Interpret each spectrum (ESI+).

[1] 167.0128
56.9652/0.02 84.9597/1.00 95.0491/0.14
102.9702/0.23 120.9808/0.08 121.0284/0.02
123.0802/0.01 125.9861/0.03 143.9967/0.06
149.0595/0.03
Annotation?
Reads as inorganic or metal-containing ion. tR 282 s.

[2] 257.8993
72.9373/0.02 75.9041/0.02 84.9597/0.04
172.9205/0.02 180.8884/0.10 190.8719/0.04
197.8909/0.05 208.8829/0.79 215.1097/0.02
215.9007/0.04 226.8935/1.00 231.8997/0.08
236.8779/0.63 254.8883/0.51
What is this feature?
Reads as inorganic or metal-containing ion. tR 621 s.

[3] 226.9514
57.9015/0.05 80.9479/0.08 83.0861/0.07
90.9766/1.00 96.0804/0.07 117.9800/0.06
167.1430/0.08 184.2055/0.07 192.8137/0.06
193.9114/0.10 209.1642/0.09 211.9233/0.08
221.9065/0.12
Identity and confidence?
Reads as inorganic or metal-containing ion. tR 614 s.

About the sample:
Instrument: Q Exactive
Run type: pooled QC
Method: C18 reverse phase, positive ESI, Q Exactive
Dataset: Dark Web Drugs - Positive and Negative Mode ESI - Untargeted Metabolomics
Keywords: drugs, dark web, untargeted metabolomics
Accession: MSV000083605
